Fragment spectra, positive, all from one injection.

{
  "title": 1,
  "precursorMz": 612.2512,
  "data": [[121.1056, 106], [126.0247, 502], [159.1227, 131], [197.1335, 268, "C15H17+"], [199.1475, 155, "C15H19+"], [208.0650, 219, "C7H14NO4S+"], [209.1311, 89, "C16H17+"], [213.1646, 135, "C16H21+"], [215.1465, 126, "C12H23OS+"], [224.0569, 206], [225.1310, 217, "C13H21OS+"], [225.1640, 88, "C17H21+"], [227.1438, 186, "C16H19O+"], [253.1916, 214], [283.2388, 78], [307.2435, 330], [308.2463, 90], [317.2292, 135], [333.2255, 105], [335.2375, 537, "C24H31O+"], [336.2458, 133], [353.2439, 184], [460.2496, 405], [461.2535, 165], [478.2614, 999], [479.2663, 208], [480.2635, 83], [494.2642, 84]]
}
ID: Ion formula probably C26H46NO11S2+. This ion alone may not settle the call. It comes off at 3.3 min.

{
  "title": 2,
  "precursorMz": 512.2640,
  "data": [[126.0238, 999, "C2H8NO3S+"], [159.1188, 209], [175.1102, 195], [183.1156, 320, "C14H15+"], [197.1330, 296, "C15H17+"], [199.1494, 206, "C15H19+"], [208.0646, 905, "C7H14NO4S+"], [209.1314, 346, "C16H17+"], [211.1473, 236, "C16H19+"], [221.1309, 225, "C17H17+"], [223.1482, 229, "C17H19+"], [227.1454, 270], [235.1512, 201, "C15H23S+"], [239.1423, 192, "C17H19O+"], [247.1521, 230], [289.1955, 215], [313.1959, 222, "C24H25+"], [315.2137, 306], [321.2243, 230], [331.2035, 346, "C24H27O+"], [333.2214, 743, "C24H29O+"], [335.2400, 201], [349.2156, 410, "C24H29O2+"], [351.2328, 593], [352.2344, 203], [353.2408, 176], [458.2361, 203, "C26H36NO4S+"], [476.2441, 217, "C26H38NO5S+"]]
}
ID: C26H42NO7S+; most likely C26H41NO7S as [M+H]+. No structure assigned. Likely class: Steroids and steroid derivatives. It comes off at 3.4 min.

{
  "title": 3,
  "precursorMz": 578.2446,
  "data": [[126.0239, 491], [145.1015, 127, "C11H13+"], [147.1168, 135, "C11H15+"], [159.1176, 145, "C12H15+"], [161.1364, 103, "C9H21S+"], [171.1182, 107, "C13H15+"], [199.1470, 340, "C15H19+"], [208.0646, 598, "C7H14NO4S+"], [209.1313, 218, "C16H17+"], [210.1380, 119], [211.1485, 120, "C16H19+"], [213.1645, 353, "C16H21+"], [225.1629, 111, "C17H21+"], [227.1419, 524, "C16H19O+"], [227.1850, 175, "C14H27S+"], [229.1599, 155, "C16H21O+"], [241.1953, 157, "C18H25+"], [295.2083, 100], [295.2367, 93], [319.2381, 368], [320.2438, 109], [337.2520, 999, "C24H33O+"], [338.2562, 313], [352.1583, 89], [462.1823, 98], [462.2646, 850], [463.2650, 372], [464.2714, 97]]
}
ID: [M+H-H2O]+ of C26H45NO10S2; a weak lead is 3-Sulfocholyltaurine, CC(CCC(=O)NCCS(=O)(=O)O)C1CCC2C3C(O)CC4CC(OS(=O)(=O)O)CCC4(C)C3CC(O)C12C or something close to it. Likely class: Steroids and steroid derivatives. It comes off at 3.4 min.
Possible structures (probability): 3-Sulfocholyltaurine, CC(CCC(=O)NCCS(=O)(=O)O)C1CCC2C3C(O)CC4CC(OS(=O)(=O)O)CCC4(C)C3CC(O)C12C as [M+H-H2O]+, p=0.39; CC(CCC(=O)NCCS(=O)(=O)O)C1CCC2C3C(O)C=C4CC(OS(=O)(=O)O)CCC4(C)C3CCC12C as [M+H]+, p=0.06; CC(CCC(=O)NCCS(=O)(=O)O)C1CCC2C3C(OS(=O)(=O)O)CC4CC(O)CCC4(C)C3CC(O)C12C as [M+H-H2O]+, p=0.05; none of these, p=0.50

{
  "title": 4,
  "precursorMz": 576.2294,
  "data": [[126.0229, 955, "C2H8NO3S+"], [145.1009, 211, "C11H13+"], [157.1033, 420, "C9H17S+"], [159.1172, 290, "C12H15+"], [183.1212, 237, "C11H19S+"], [185.1335, 206, "C14H17+"], [197.1314, 332, "C15H17+"], [199.1489, 490, "C15H19+"], [208.0642, 981, "C7H14NO4S+"], [209.1319, 477, "C16H17+"], [211.1454, 365], [213.1649, 252, "C16H21+"], [225.1637, 381, "C17H21+"], [227.1439, 999, "C16H19O+"], [228.1454, 185], [235.1474, 214, "C18H19+"], [239.1770, 167], [241.1965, 190, "C18H25+"], [253.1598, 256, "C18H21O+"], [317.2274, 363], [319.2416, 510, "C24H31+"], [335.2339, 875], [336.2412, 238], [337.2517, 661, "C24H33O+"], [338.2625, 172], [353.2477, 203, "C24H33O2+"], [460.2496, 486], [462.2637, 777]]
}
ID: Ion formula probably C26H42NO9S2+. Likely class: Steroids and steroid derivatives. It comes off at 3.5 min.
Possible structures for C26H43NO10S2 [M+H-H2O]+ (probability): CC(CCC(=O)NCCS(=O)(=O)O)C1C=CC2C3C(O)CC4CC(OS(=O)(=O)O)CCC4(C)C3CC(O)C12C (in silico), p=0.17; none of these, p=0.83

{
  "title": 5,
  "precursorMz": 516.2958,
  "data": [[126.0231, 942, "C2H8NO3S+"], [147.1143, 203], [157.1028, 274, "C12H13+"], [159.1183, 277, "C12H15+"], [173.1326, 190, "C13H17+"], [183.1163, 187, "C14H15+"], [185.1329, 255, "C14H17+"], [197.1326, 349, "C15H17+"], [199.1502, 490], [208.0645, 734, "C7H14NO4S+"], [209.1328, 368, "C16H17+"], [211.1490, 241, "C16H19+"], [213.1662, 206], [223.1491, 212, "C17H19+"], [225.1600, 173], [227.1453, 572], [245.1559, 181], [253.1575, 357, "C18H21O+"], [317.2221, 297], [325.2523, 330, "C23H33O+"], [335.2368, 999, "C24H31O+"], [336.2368, 449, "C20H34NOS+"], [337.2495, 230], [353.2449, 762, "C24H33O2+"], [354.2436, 248], [371.2515, 244], [460.2477, 396], [478.2582, 318]]
}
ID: Ion formula probably C26H46NO7S+. It comes off at 3.6 min.

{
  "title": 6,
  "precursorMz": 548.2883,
  "data": [[126.0238, 481, "C2H8NO3S+"], [171.1180, 71, "C13H15+"], [197.1318, 197, "C15H17+"], [206.0474, 137, "C7H12NO4S+"], [208.0638, 69, "C7H14NO4S+"], [211.1474, 93, "C16H19+"], [213.1663, 84], [223.1478, 114, "C17H19+"], [224.0590, 549, "C7H14NO5S+"], [225.1268, 114, "C16H17O+"], [225.1630, 78, "C17H21+"], [227.1772, 75], [251.1786, 108, "C19H23+"], [262.0744, 226, "C10H16NO5S+"], [279.2100, 123, "C21H27+"], [281.2240, 82], [305.2261, 253, "C23H29+"], [306.2295, 86], [323.2346, 134, "C23H31O+"], [333.2204, 239, "C24H29O+"], [351.2279, 128], [394.1661, 69], [458.2348, 147], [476.2466, 999, "C26H38NO5S+"], [477.2483, 334], [478.2527, 78], [494.2564, 715, "C26H40NO6S+"], [495.2556, 188]]
}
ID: Ion formula probably C26H46NO9S+. It comes off at 3.6 min.

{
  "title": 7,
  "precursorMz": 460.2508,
  "data": [[126.0238, 999, "C2H8NO3S+"], [131.0878, 194, "C7H15S+"], [133.1010, 163, "C10H13+"], [145.1034, 175, "C8H17S+"], [155.0859, 330, "C12H11+"], [157.1026, 642, "C12H13+"], [159.1188, 386], [169.0990, 151], [171.1177, 282, "C13H15+"], [183.1195, 339, "C11H19S+"], [185.1347, 202], [197.1327, 265, "C15H17+"], [199.1475, 545, "C15H19+"], [201.1661, 149], [208.0637, 544, "C7H14NO4S+"], [209.1326, 567, "C16H17+"], [211.1469, 320, "C16H19+"], [213.1631, 326, "C16H21+"], [223.1481, 167, "C17H19+"], [227.1449, 484], [227.1800, 253, "C17H23+"], [239.1794, 216, "C18H23+"], [251.1812, 145], [317.2249, 213, "C24H29+"], [319.2415, 296, "C24H31+"], [335.2377, 391], [337.2486, 595], [460.2552, 162, "C26H38NO4S+ precursor"]]
}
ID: Ion formula probably C26H38NO4S+. Possibly formed in the source. It comes off at 3.6 min.

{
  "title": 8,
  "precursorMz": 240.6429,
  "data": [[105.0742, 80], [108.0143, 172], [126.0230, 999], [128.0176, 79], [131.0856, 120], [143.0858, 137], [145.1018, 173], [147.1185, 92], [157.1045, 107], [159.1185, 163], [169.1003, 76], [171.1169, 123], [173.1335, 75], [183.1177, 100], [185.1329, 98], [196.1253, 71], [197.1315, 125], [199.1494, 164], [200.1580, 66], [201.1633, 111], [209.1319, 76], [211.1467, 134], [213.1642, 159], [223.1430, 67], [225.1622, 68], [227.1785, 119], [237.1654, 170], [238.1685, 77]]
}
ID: No annotation. It comes off at 3.8 min.

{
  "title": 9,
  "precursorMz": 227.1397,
  "data": [[96.0450, 33], [96.9888, 10], [97.0307, 899], [98.0324, 20], [99.0285, 14], [112.0477, 19], [113.8963, 12], [114.0567, 417, "C5H8NO2+"], [115.0568, 14], [116.0538, 11], [129.0673, 199, "C5H9N2O2+"], [130.0698, 19], [132.0650, 34], [140.0371, 23], [141.0371, 13], [155.0443, 28], [156.0448, 10], [157.0619, 999, "C6H9N2O3+"], [158.0651, 67]]
}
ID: Tentatively pentobarbital, CCCC(C)C1(CC)C(=O)NC(=O)NC1=O (C11H18N2O3, [M+H]+). Likely class: Azolidines. It comes off at 4.0 min.
Possible structures for C11H18N2O3 [M+H]+ (probability): pentobarbital, CCCC(C)C1(CC)C(=O)NC(=O)NC1=O, p=0.57; 5-ethyl-5-pentan-3-yl-1,3-diazinane-2,4,6-trione, CCC(CC)C1(CC)C(=O)NC(=O)NC1=O, p=0.06; Amobarbital, CCC1(CCC(C)C)C(=O)N=C(O)NC1=O, p=0.06; 5-ethyl-1-pentan-2-yl-1,3-diazinane-2,4,6-trione, CCCC(C)N1C(=O)NC(=O)C(CC)C1=O, p=0.05; none of these, p=0.26

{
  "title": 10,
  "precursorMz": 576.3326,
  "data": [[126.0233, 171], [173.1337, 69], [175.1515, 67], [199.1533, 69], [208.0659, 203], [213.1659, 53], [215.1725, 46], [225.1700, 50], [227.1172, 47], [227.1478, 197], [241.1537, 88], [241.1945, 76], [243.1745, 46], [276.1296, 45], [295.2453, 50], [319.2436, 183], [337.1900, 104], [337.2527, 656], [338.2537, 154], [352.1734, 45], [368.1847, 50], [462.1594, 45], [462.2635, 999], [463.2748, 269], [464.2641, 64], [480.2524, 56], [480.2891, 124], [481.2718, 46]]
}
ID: Ranked ion formulas (unconfirmed): C32H50NO6S+ 0.09. It comes off at 4.1 min.

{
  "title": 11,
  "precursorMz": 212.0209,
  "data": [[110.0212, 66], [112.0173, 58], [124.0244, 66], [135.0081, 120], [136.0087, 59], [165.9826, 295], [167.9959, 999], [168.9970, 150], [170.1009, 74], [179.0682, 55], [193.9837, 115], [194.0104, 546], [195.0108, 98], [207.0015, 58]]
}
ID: The ion is C9H10NOS2+. A better scan would help confirm this. Some main peaks are unassigned, so the spectrum may be mixed. It comes off at 4.1 min.

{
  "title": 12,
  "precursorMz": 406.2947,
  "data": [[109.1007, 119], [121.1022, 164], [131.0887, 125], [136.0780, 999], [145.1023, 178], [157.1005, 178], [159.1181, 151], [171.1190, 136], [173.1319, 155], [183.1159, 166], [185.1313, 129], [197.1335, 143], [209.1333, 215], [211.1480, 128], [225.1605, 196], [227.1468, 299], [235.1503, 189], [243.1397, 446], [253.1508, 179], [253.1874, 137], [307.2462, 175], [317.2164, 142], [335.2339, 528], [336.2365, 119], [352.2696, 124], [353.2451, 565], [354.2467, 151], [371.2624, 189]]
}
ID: Ion formula probably C24H40NO4+. It comes off at 4.3 min.

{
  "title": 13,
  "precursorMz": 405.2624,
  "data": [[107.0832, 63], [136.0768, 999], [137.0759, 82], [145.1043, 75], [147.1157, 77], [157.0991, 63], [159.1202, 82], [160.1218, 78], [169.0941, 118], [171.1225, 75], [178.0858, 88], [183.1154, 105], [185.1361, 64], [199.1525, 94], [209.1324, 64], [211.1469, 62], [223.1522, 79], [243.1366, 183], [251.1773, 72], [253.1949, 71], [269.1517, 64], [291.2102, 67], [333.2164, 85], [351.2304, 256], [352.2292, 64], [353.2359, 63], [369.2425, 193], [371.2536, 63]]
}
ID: The ion is C24H37O5+. Some main peaks are unassigned, so the spectrum may be mixed. It comes off at 4.3 min.

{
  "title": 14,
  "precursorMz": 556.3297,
  "data": [[126.0222, 87, "C2H8NO3S+"], [148.0082, 168, "C4H6NO3S+"], [149.0279, 181, "C5H9O3S+"], [166.0548, 884, "C5H12NO3S+"], [187.1519, 90, "C11H23S+"], [209.1344, 166], [211.1411, 150], [225.1689, 83, "C14H25S+"], [227.1468, 227, "C13H23OS+"], [253.1977, 99], [295.2064, 120, "C21H27O+"], [319.2467, 269], [321.2540, 104], [337.2524, 627], [338.2516, 165], [355.2658, 84], [413.2611, 126], [438.2948, 519], [439.2857, 126], [484.2526, 144], [502.2929, 323], [503.2923, 145], [518.2258, 102], [520.2343, 109], [520.2715, 89], [536.2351, 191], [537.2328, 99], [554.2472, 999]]
}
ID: C29H50NO7S+; most likely C29H49NO7S as [M+H]+. No structure assigned. Likely class: Steroids and steroid derivatives. It comes off at 4.4 min.
Possible structures for C29H49NO7S [M+H]+ (probability): CC(CCC(=O)NC(CCS(C)=O)C(=O)O)C1CCC2C3C(O)CC4CC(O)CCC4(C)C3CC(O)C12C (in silico), p=0.19; none of these, p=0.81

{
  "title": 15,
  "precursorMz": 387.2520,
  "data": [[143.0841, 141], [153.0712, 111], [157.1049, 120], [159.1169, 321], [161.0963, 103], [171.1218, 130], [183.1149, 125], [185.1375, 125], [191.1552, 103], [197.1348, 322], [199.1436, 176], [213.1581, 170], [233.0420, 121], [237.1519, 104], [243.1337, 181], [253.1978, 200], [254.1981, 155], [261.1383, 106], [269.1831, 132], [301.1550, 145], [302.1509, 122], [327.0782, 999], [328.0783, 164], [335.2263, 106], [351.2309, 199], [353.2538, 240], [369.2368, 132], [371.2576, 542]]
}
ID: Ion formula probably C24H35O4+. Some main peaks are unassigned, so the spectrum may be mixed. It comes off at 4.4 min.

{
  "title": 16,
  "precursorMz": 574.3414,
  "data": [[111.1223, 157], [126.0234, 483, "C2H8NO3S+"], [139.1142, 676], [156.1444, 225], [157.1215, 227, "C9H17O2+"], [182.1217, 170], [187.1488, 195, "C14H19+"], [199.1453, 389], [201.1629, 205, "C15H21+"], [211.1486, 216, "C16H19+"], [213.1586, 156], [227.1393, 559], [227.1749, 209], [236.0568, 198, "C11H10NO5+"], [245.1466, 999], [251.1827, 269, "C16H27S+"], [253.1958, 583, "C19H25+"], [281.2254, 183, "C21H29+"], [321.2647, 233], [337.2542, 190, "C21H37OS+"], [377.2821, 327, "C27H37O+"], [462.2690, 616, "C26H40NO4S+"], [463.2635, 157], [492.3417, 163], [502.3002, 493, "C29H44NO4S+"], [503.2856, 156, "C29H43O5S+"], [520.3047, 421], [521.3068, 348]]
}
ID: [M+H]+ of C29H51NO8S; a weak lead is CC(CCC(O)C(C)C(=O)NCCS(=O)(=O)O)C1CCC2C3C(O)CC4CC(O)CCC4(C)C3CC(O)C12C or something close to it. Likely class: Steroids and steroid derivatives. It comes off at 4.4 min.
Possible structures for C29H51NO8S [M+H]+ (probability): CC(CCC(O)C(C)C(=O)NCCS(=O)(=O)O)C1CCC2C3C(O)CC4CC(O)CCC4(C)C3CC(O)C12C, p=0.21; none of these, p=0.79

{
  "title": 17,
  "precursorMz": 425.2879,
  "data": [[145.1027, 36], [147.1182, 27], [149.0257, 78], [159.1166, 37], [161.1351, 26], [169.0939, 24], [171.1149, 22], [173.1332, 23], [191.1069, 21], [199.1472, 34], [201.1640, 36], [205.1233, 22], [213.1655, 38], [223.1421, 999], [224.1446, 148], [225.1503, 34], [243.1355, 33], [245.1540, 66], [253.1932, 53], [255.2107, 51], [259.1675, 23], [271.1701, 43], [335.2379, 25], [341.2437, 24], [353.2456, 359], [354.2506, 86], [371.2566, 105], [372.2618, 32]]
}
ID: The ion is C24H41O6+. Possibly formed in the source. Some main peaks are unassigned, so the spectrum may be mixed. It comes off at 4.5 min.

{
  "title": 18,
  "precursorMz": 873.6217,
  "data": [[159.1186, 21], [199.1484, 21], [227.1374, 41, "C11H19N2O3+"], [319.2441, 55, "C24H31+"], [320.2420, 24], [337.1945, 32], [337.2519, 324], [338.2574, 83], [339.2602, 36], [354.2792, 387, "C24H36NO+"], [355.2760, 110, "C23H35N2O+"], [356.2805, 21], [372.2347, 23], [372.2875, 207], [373.2926, 49], [390.2952, 48], [408.3067, 98], [412.2841, 999, "C26H38NO3+"], [413.2863, 303], [414.2903, 59], [430.2942, 416, "C26H40NO4+"], [431.2986, 90], [448.3015, 145, "C33H38N+"], [449.3047, 38], [464.2752, 43], [465.2807, 22], [466.3145, 134], [467.3148, 41]]
}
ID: C50H85N2O10+; most likely C50H81NO10 as [M+NH4]+. No structure assigned. It comes off at 4.6 min.
Possible structures (probability): CC(CCC(=O)NCC(=O)OC1CCC2(C)C(C1)CC(O)C1C2CC(O)C2(C)C(C(C)CCC(=O)O)CCC12)C1CCC2C3C(O)CC4CC(O)CCC4(C)C3CC(O)C12C as [M+NH4]+, p=0.20; CC(CCC(=O)NC(O)C(O)NC(=O)CCC(C)C1CCC2C3C(O)CC4CC(O)CCC4(C)C3CC(O)C12C)C1CCC2C3C(O)CC4CC(O)CCC4(C)C3CC(O)C12C as [M+H]+ (in silico), p=0.06; CC(CCC(=O)OC1CCC2(C)C(C1)CC(O)C1C2CC(O)C2(C)C(C(C)CCC(=O)NCC(=O)O)CCC12)C1CCC2C3C(O)CC4CC(O)CCC4(C)C3CC(O)C12C as [M+NH4]+, p=0.05; none of these, p=0.69

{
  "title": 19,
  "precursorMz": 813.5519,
  "data": [[211.1494, 27], [243.1400, 13], [253.1957, 30], [255.2115, 13], [271.1724, 36], [285.1796, 10], [311.2032, 12], [335.2355, 50, "C24H31O+"], [337.2461, 18], [343.2625, 14], [353.1314, 12], [353.2461, 999, "C24H33O2+"], [354.2530, 243], [355.2111, 11], [355.2677, 40], [371.1490, 12], [371.2579, 473, "C24H35O3+"], [372.2627, 142], [373.2688, 19], [373.2946, 22], [389.2679, 51, "C24H37O4+"], [390.2651, 26], [390.3031, 13], [408.3076, 17], [464.2838, 14], [795.5574, 14], [796.5477, 11], [813.5511, 16, "C48H77O10+ precursor"]]
}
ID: The ion is C48H77O10+. A better scan would help confirm this. It comes off at 4.7 min.
Possible structures for C24H38O5 [2M+H]+ (probability): 7-Ketodeoxycholic acid, CC(CCC(=O)O)C1CCC2C3C(=O)CC4CC(O)CCC4(C)C3CC(O)C12C, p=0.30; none of these, p=0.70

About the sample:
Source given for the study: animalia
Acquired on: maXis
Preparation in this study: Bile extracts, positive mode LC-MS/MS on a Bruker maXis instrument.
Material: bile
Method: positive mode LC-MS/MS, maXis
Data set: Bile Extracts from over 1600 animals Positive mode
